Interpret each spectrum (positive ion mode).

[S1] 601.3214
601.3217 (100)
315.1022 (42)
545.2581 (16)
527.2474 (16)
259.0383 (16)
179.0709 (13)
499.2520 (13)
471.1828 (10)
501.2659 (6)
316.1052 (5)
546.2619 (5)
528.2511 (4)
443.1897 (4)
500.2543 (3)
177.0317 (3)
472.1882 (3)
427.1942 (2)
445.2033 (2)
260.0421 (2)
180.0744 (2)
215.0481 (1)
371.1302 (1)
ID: Tentative composition C28H51NaO10P+. A better scan would help confirm this. RT 8.2 min.

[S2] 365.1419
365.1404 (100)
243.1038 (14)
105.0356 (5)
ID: C20H22NaO5+; most likely C20H22O5 as [M+Na]+. No structure assigned. A better scan would help confirm this. Confidence 0.70. RT 8.3 min.
Peak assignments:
- 365.1404 = C20H22NaO5+ (precursor)
- 243.1038 = C15H15O3+
- 105.0356 = C7H5O+

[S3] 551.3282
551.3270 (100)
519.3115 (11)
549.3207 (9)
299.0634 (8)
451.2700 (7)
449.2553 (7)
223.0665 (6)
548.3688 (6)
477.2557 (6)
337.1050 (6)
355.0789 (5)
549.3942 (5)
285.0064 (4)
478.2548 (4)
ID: Tentative composition C33H44FN2O4+. A better scan would help confirm this. RT 8.5 min.

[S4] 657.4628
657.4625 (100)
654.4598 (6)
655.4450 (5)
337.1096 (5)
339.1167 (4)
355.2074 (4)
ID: Tentative composition C34H66NaO10+. A better scan would help confirm this. RT 8.5 min.

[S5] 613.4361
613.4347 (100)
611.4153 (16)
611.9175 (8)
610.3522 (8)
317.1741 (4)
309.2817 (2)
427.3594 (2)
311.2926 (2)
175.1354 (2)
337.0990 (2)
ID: Tentative composition C32H62NaO9+. This ion alone may not settle the call. RT 8.5 min.

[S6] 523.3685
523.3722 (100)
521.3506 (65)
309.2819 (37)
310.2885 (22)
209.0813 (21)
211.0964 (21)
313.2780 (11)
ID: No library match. Ranked ion formulas (unconfirmed): C30H51O7+ (score 0.31, explains 100%). RT 8.6 min.

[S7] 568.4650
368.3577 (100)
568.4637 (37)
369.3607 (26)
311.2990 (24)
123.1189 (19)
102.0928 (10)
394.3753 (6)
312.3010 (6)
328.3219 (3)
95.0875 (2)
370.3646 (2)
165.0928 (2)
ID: C33H62NO6+; most likely C33H61NO6 as [M+H]+. No structure assigned. Confidence 0.88. RT 8.6 min.
Peak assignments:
- 568.4637 = C33H62NO6+ (precursor)
- 368.3577 = C23H46NO2+
- 311.2990 = C20H39O2+
- 123.1189 = C9H15+
- 102.0928 = C5H12NO+
Possible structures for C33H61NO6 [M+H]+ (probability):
- CCCCCCCCCCCCCCCCCC(=O)OCCN1C(C)(C)CC(OC(=O)CCC(=O)O)CC1(C)C (in silico) 0.22
- other 0.78

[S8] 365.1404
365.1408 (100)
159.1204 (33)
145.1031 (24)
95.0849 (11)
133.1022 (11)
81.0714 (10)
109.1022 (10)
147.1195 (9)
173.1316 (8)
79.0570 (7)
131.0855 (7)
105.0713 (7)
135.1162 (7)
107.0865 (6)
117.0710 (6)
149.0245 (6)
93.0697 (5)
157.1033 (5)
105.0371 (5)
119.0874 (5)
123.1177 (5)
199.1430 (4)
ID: Tentative composition C22H21O5+. Confidence 0.64. RT 8.8 min.
Peak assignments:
- 365.1408 = C22H21O5+ (precursor)
- 157.1033 = C12H13+
- 149.0245 = C8H5O3+
- 145.1031 = C11H13+
- 135.1162 = C10H15+
- 133.1022 = C10H13+
- 131.0855 = C10H11+
- 119.0874 = C9H11+
- 117.0710 = C9H9+
- 109.1022 = C8H13+
- 107.0865 = C8H11+
- 105.0713 = C8H9+
- 95.0849 = C7H11+
- 93.0697 = C7H9+
- 81.0714 = C6H9+

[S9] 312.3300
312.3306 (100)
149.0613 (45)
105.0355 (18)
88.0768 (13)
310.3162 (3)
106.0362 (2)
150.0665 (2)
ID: The ion is C20H42NO+. A better scan would help confirm this. RT 8.9 min.

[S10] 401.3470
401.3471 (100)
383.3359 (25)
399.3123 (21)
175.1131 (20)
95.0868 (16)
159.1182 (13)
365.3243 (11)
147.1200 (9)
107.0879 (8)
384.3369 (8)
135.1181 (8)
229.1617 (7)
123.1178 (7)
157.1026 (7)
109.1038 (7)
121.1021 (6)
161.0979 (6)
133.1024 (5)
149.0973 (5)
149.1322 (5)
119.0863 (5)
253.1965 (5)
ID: C27H45O2+; most likely C27H44O2 as [M+H]+. No structure assigned. Likely class: Steroids and steroid derivatives. A better scan would help confirm this. Confidence 0.91. RT 8.9 min.
Peak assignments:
- 401.3471 = C27H45O2+ (precursor)
- 383.3359 = C27H43O+
- 365.3243 = C27H41+
- 229.1617 = C16H21O+
- 175.1131 = C12H15O+
- 161.0979 = C11H13O+
- 159.1182 = C12H15+
- 157.1026 = C12H13+
- 149.1322 = C11H17+
- 149.0973 = C10H13O+
- 135.1181 = C10H15+
- 133.1024 = C10H13+
- 123.1178 = C9H15+
- 121.1021 = C9H13+
- 119.0863 = C9H11+
- 107.0879 = C8H11+
- 95.0868 = C7H11+
Possible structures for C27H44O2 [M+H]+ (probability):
- 7-Oxocholesterol, CC(C)CCCC(C)C1CCC2C3C(=O)C=C4CC(O)CCC4(C)C3CCC12C 0.44
- CC(C)CCCC(C)C1CCC2C3C(=O)C=C4CCCC(O)C4(C)C3CCC12C 0.05
- CCCCCCCCC1CCC2C3C(=O)C=C4CC(O)CCC4(C)C3CCC12C 0.05
- Colestolone, CC(C)CCCC(C)C1CC(=O)C2=C3CCC4CC(O)CCC4(C)C3CCC21C 0.04
- other 0.42

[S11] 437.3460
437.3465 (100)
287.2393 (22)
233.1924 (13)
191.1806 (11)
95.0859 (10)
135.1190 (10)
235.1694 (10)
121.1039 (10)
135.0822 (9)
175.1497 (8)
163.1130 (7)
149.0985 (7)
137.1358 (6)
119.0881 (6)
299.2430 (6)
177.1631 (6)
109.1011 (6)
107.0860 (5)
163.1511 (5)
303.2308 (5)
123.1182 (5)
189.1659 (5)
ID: Tentative composition C30H45O2+. Confidence 0.79. RT 8.9 min.
Peak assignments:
- 437.3465 = C30H45O2+ (precursor)
- 303.2308 = C20H31O2+
- 287.2393 = C20H31O+
- 235.1694 = C15H23O2+
- 233.1924 = C16H25O+
- 191.1806 = C14H23+
- 189.1659 = C14H21+
- 177.1631 = C13H21+
- 175.1497 = C13H19+
- 163.1130 = C11H15O+
- 149.0985 = C10H13O+
- 135.1190 = C10H15+
- 135.0822 = C9H11O+
- 123.1182 = C9H15+
- 109.1011 = C8H13+
- 107.0860 = C8H11+
- 95.0859 = C7H11+

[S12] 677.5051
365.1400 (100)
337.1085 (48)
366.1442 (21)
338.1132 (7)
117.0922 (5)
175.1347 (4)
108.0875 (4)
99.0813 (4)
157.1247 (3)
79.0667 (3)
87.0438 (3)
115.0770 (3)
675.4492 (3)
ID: Tentative composition C37H70N2NaO7+. A better scan would help confirm this. RT 9.0 min.

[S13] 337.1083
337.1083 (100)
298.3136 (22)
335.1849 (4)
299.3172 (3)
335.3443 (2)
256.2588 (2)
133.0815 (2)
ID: Tentative composition C18H18NaO5+. A better scan would help confirm this. RT 9.1 min.

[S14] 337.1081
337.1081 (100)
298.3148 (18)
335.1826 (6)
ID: Tentative composition C18H18NaO5+. A better scan would help confirm this. RT 9.1 min.

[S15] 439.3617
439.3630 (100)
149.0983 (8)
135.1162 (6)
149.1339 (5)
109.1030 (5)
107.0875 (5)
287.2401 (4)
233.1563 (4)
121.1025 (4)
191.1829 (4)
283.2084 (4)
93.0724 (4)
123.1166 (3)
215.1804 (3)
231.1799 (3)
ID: Tentative composition C30H47O2+. Confidence 0.76. RT 9.1 min.
Peak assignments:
- 439.3630 = C30H47O2+ (precursor)
- 287.2401 = C20H31O+
- 283.2084 = C20H27O+
- 233.1563 = C15H21O2+
- 215.1804 = C16H23+
- 149.1339 = C11H17+
- 149.0983 = C10H13O+
- 135.1162 = C10H15+
- 123.1166 = C9H15+
- 121.1025 = C9H13+
- 109.1030 = C8H13+
- 107.0875 = C8H11+

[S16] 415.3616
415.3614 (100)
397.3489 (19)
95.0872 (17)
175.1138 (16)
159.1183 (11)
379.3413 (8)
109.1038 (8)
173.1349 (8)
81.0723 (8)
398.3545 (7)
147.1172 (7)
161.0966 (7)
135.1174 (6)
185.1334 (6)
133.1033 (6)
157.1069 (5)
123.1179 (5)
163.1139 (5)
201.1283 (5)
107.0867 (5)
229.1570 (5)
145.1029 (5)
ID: C28H47O2+; most likely C28H46O2 as [M+H]+. No structure assigned. A better scan would help confirm this. Confidence 0.77. RT 9.2 min.
Peak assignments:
- 415.3614 = C28H47O2+ (precursor)
- 397.3489 = C28H45O+
- 379.3413 = C28H43+
- 201.1283 = C14H17O+
- 185.1334 = C14H17+
- 175.1138 = C12H15O+
- 173.1349 = C13H17+
- 163.1139 = C11H15O+
- 161.0966 = C11H13O+
- 159.1183 = C12H15+
- 147.1172 = C11H15+
- 145.1029 = C11H13+
- 135.1174 = C10H15+
- 133.1033 = C10H13+
- 123.1179 = C9H15+
- 107.0867 = C8H11+
- 95.0872 = C7H11+
Possible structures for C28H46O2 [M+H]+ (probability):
- CC(C)C(C)CCC(C)C1CCC2C3C(C=O)=C4CC(O)CCC4(C)C3CCC12C 0.21
- C=C1C(=CC=C2CCCC3(C)C2CCC3C(C)CCC(C)C(C)C)CC(O)CC1O 0.20
- CCC(CCCC1CCC2C3C(=O)C=C4CC(O)CCC4(C)C3CCC12C)C(C)C 0.05
- CC(CCCC(C)(C)C)C1CCC2C3C(=O)C=C4CC(O)CCC4(C)C3CCC12C 0.04
- 7-Ketocampesterol, CC(C)C(C)CCC(C)C1CCC2C3C(=O)C=C4CC(O)CCC4(C)C3CCC12C 0.03
- other 0.47

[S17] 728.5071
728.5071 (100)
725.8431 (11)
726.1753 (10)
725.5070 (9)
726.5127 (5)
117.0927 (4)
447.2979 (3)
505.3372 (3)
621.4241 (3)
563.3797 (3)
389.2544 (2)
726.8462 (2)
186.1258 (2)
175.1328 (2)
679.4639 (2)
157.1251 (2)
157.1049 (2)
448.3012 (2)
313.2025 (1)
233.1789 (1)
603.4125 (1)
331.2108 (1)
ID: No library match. Formula: undetermined. Fragments with one fitting formula: 157.1251 C9H17O2+. RT 9.2 min.

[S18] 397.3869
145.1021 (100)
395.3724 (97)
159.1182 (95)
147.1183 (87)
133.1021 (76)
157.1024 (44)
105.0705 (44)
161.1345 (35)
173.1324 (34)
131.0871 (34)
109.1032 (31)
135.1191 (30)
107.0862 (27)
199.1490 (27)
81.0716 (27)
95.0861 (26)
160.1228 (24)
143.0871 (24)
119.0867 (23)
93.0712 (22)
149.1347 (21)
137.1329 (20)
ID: Tentative composition C29H49+. A better scan would help confirm this. Confidence 0.77. RT 9.2 min.
Peak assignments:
- 199.1490 = C15H19+
- 173.1324 = C13H17+
- 161.1345 = C12H17+
- 159.1182 = C12H15+
- 157.1024 = C12H13+
- 149.1347 = C11H17+
- 147.1183 = C11H15+
- 145.1021 = C11H13+
- 143.0871 = C11H11+
- 137.1329 = C10H17+
- 135.1191 = C10H15+
- 133.1021 = C10H13+
- 131.0871 = C10H11+
- 119.0867 = C9H11+
- 109.1032 = C8H13+
- 107.0862 = C8H11+
- 105.0705 = C8H9+
- 95.0861 = C7H11+
- 93.0712 = C7H9+
- 81.0716 = C6H9+

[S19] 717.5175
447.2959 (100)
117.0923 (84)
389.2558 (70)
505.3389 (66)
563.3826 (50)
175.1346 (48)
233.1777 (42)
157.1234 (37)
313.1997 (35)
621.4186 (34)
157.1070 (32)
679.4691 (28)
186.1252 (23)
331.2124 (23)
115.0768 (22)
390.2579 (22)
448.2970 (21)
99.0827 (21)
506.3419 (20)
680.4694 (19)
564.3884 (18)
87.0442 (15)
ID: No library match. Formula: undetermined. Fragments with one fitting formula: 99.0827 C6H11O+, 87.0442 C4H7O2+. RT 9.3 min.

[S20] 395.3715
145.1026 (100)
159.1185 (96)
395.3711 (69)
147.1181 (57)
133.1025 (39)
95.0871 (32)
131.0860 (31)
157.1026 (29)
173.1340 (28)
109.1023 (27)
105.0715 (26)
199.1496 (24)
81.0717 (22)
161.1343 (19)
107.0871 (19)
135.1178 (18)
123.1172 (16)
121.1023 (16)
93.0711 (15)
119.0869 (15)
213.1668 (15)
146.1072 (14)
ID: Tentative composition C29H47+. Likely class: Steroids and steroid derivatives. Confidence 0.88. RT 9.3 min.
Peak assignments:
- 395.3711 = C29H47+ (precursor)
- 213.1668 = C16H21+
- 199.1496 = C15H19+
- 173.1340 = C13H17+
- 161.1343 = C12H17+
- 159.1185 = C12H15+
- 157.1026 = C12H13+
- 147.1181 = C11H15+
- 145.1026 = C11H13+
- 135.1178 = C10H15+
- 133.1025 = C10H13+
- 131.0860 = C10H11+
- 123.1172 = C9H15+
- 121.1023 = C9H13+
- 119.0869 = C9H11+
- 109.1023 = C8H13+
- 107.0871 = C8H11+
- 105.0715 = C8H9+
- 95.0871 = C7H11+
- 93.0711 = C7H9+
- 81.0717 = C6H9+
Possible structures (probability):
- Ikshusterol, CCC(CCC(C)C1CCC2C3C(O)C=C4CC(O)CCC4(C)C3CCC12C)C(C)C as [M+H-2H2O]+ 0.19
- Stigmast-4-ene-3,6-diol, CCC(CCC(C)C1CCC2C3CC(O)C4=CC(O)CCC4(C)C3CCC12C)C(C)C as [M+H-2H2O]+ 0.04
- CCC(CCC(C)C1CCC2C3C=CC4=CC=CCC4(C)C3CCC12C)C(C)C as [M+H]+ 0.04
- other 0.73

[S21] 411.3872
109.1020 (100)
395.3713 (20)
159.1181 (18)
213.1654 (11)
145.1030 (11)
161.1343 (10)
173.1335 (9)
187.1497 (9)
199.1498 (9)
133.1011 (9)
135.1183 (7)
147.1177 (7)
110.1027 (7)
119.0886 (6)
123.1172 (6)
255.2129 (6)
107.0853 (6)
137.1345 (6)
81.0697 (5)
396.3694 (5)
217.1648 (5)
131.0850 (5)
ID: C26H51O3+; most likely C26H50O3 as [M+H]+. No structure assigned. A better scan would help confirm this. Confidence 0.85. RT 9.3 min.
Peak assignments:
- 187.1497 = C14H19+
- 173.1335 = C13H17+
- 161.1343 = C12H17+
- 159.1181 = C12H15+
- 147.1177 = C11H15+
- 145.1030 = C11H13+
- 137.1345 = C10H17+
- 135.1183 = C10H15+
- 133.1011 = C10H13+
- 131.0850 = C10H11+
- 123.1172 = C9H15+
- 109.1020 = C8H13+
- 107.0853 = C8H11+
- 81.0697 = C6H9+

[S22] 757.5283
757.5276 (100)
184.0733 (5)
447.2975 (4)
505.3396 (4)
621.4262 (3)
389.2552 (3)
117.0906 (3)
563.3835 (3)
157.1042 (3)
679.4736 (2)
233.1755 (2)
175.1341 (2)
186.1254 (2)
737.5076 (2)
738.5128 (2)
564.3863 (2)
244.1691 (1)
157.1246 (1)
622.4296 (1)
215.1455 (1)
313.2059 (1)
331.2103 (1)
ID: Tentative composition C42H75N2NaO6P+. This ion alone may not settle the call. Confidence 0.87. RT 9.4 min.
Peak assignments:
- 757.5276 = C42H75N2NaO6P+ (precursor)
- 215.1455 = C15H19O+
- 186.1254 = C11H17NNa+
- 175.1341 = C9H19O3+
- 157.1246 = C9H17O2+
- 117.0906 = C6H13O2+

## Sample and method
Organism or sample type: Homo sapiens
Instrument: maXis
Preparation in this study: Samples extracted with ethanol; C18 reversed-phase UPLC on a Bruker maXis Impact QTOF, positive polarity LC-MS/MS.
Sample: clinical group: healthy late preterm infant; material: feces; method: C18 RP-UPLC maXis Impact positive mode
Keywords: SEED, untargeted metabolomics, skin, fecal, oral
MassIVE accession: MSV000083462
